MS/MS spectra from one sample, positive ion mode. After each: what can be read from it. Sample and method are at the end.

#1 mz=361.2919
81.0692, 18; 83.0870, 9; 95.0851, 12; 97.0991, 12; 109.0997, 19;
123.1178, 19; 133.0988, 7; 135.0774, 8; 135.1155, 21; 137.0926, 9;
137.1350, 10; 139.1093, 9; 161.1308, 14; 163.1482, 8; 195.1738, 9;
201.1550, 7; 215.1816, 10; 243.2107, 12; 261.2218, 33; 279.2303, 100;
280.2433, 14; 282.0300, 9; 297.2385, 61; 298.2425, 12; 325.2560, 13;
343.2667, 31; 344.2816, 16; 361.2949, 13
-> Small ions: 135.1155 C10H15+, 95.0851 C7H11+, 81.0692 C6H9+. Eluted at 355 s.

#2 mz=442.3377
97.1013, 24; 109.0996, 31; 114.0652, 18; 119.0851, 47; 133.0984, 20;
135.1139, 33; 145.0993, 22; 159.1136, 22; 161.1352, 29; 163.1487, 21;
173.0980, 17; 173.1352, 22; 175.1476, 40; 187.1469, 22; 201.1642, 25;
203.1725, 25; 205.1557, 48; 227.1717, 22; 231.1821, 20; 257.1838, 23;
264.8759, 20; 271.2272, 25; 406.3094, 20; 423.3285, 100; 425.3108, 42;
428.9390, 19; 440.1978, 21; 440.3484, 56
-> Ion formula probably C29H45O3+. What was isolated is the M+1 isotope of that ion. Eluted at 365 s.

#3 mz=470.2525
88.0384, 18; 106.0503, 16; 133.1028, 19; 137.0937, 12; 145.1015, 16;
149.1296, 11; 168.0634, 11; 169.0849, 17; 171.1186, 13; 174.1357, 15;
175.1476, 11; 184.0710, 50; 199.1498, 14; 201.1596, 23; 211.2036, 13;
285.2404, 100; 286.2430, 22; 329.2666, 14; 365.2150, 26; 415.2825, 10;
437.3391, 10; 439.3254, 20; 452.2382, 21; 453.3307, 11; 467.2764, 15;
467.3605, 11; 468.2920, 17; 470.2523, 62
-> Small ions: 88.0384 C3H6NO2+. Eluted at 376 s.

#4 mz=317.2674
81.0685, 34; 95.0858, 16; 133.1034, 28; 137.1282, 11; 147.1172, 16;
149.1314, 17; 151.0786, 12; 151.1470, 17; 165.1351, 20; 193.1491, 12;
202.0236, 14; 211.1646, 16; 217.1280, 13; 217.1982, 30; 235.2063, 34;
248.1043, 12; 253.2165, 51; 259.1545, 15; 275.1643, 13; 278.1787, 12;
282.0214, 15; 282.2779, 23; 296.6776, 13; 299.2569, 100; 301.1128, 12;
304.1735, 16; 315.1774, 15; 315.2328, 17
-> Ion C18H37O4+, likely [M+H]+ of C18H36O4; structure open. Much of the strong signal is not assigned to this ion. Eluted at 378 s.

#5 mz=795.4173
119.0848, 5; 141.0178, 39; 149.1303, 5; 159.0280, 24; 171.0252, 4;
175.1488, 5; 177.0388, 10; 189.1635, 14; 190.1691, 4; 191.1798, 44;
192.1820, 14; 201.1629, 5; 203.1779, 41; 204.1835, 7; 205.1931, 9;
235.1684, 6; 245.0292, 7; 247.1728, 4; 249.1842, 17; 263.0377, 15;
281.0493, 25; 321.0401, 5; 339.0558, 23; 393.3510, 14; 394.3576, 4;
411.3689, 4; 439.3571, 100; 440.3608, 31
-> Ion formula probably C41H63O15+. Eluted at 394 s.

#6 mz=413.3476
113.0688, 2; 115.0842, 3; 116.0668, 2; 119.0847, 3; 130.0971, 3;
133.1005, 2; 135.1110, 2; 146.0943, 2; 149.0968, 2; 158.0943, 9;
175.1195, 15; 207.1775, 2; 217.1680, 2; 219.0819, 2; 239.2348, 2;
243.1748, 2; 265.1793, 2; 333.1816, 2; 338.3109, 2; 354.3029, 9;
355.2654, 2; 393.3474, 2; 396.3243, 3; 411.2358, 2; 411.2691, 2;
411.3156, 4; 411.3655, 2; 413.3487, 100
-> Ion C22H45N4O3+, likely [M+H]+ of C22H44N4O3; structure open. Eluted at 416 s.

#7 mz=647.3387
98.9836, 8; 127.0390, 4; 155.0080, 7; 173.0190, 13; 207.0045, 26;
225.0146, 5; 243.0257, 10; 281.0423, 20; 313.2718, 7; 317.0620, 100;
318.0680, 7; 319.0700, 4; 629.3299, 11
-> Ranked ion formulas (unconfirmed): C34H48N4NaO7+ 0.08. Eluted at 433 s.

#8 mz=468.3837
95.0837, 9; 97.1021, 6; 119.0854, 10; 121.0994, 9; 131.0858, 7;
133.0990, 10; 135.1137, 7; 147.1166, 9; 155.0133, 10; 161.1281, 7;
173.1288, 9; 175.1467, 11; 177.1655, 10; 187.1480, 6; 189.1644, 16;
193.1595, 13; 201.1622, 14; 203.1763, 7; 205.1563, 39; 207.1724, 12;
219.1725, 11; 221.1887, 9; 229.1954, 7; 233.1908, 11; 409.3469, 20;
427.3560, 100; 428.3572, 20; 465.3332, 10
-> Ion formula probably C31H50NO2+. Another ion of the same compound would help confirm this. Eluted at 440 s.
Fragment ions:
- 427.3560 C29H47O2+
- 221.1887 C15H25O+
- 219.1725 C15H23O+
- 207.1724 C14H23O+
- 201.1622 C15H21+
- 187.1480 C14H19+
- 175.1467 C13H19+
- 147.1166 C11H15+
- 131.0858 C10H11+
- 119.0854 C9H11+

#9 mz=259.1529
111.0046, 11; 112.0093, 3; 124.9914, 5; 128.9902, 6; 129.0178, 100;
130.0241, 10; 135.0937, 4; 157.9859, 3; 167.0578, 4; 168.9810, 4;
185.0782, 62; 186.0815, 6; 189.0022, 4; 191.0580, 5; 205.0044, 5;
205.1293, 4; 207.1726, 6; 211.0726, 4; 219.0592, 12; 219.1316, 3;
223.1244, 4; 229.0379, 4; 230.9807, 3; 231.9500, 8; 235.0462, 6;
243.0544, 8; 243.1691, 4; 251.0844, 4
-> Ion formula probably C13H23O5+. Eluted at 471 s.
Fragment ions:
- 129.0178 C5H5O4+

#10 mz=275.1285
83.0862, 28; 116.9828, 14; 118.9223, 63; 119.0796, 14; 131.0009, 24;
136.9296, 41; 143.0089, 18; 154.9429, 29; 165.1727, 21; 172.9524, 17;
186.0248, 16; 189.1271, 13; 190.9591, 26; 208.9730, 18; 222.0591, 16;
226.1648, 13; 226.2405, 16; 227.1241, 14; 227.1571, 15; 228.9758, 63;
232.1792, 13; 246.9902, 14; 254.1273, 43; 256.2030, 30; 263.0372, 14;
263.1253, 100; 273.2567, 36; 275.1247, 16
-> Losses from the precursor: CH4S to 227.1241, C3H2O3 to 189.1271. Eluted at 474 s.

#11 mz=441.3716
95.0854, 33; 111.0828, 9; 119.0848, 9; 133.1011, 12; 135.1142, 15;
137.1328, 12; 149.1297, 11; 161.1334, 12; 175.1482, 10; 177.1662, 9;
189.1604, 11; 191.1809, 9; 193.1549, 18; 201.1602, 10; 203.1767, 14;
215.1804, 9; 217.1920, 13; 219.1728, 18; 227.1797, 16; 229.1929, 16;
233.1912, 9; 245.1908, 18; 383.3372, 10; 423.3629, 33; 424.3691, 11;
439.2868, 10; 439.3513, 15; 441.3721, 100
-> Composition C30H49O2+; not identified further. Eluted at 482 s.

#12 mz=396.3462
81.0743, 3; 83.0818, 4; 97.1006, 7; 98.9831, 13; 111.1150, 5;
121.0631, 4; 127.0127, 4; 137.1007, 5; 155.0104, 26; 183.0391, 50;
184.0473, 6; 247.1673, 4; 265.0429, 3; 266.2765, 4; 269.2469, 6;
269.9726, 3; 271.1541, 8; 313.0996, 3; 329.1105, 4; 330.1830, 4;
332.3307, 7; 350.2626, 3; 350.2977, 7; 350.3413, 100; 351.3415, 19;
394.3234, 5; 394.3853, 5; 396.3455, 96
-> Ion C24H46NO3+, likely [M+H]+ of C24H45NO3; structure open. Eluted at 486 s.

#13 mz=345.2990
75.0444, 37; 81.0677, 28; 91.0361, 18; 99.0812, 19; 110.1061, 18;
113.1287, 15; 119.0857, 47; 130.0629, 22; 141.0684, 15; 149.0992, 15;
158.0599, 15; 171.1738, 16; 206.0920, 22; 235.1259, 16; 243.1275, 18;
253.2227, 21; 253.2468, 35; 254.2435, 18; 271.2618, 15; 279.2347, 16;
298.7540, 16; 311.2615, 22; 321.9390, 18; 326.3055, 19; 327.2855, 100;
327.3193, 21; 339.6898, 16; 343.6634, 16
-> Ion formula probably C20H41O4+. Much of the strong signal is not assigned to this ion. Eluted at 503 s.

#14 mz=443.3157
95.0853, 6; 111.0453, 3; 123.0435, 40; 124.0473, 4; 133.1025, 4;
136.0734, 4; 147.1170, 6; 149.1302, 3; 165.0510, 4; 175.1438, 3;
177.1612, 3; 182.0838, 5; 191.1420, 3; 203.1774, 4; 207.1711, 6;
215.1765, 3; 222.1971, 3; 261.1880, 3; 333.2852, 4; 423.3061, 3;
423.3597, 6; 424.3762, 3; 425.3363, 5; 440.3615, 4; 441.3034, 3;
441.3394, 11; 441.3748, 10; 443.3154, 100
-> Small ions: 123.0435 C7H7O2+, 95.0853 C7H11+. Eluted at 509 s.

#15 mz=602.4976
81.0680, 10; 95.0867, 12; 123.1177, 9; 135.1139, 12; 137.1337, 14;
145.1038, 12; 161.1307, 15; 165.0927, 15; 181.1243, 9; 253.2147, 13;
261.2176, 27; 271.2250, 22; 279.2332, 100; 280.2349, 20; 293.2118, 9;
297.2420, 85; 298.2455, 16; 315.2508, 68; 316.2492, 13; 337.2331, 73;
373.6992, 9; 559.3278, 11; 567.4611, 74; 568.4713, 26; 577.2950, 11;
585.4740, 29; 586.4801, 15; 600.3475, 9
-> Composition C34H68NO7+; not identified further. Another ion of the same compound would help confirm this. Eluted at 511 s.

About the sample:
Organism or sample type: Mus musculus
MS platform: maXis
Preparation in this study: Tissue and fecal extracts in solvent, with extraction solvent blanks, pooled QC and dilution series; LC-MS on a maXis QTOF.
Treatment: control with PIC
Material: feces
Data set: CalTech murine model autism study
Tags: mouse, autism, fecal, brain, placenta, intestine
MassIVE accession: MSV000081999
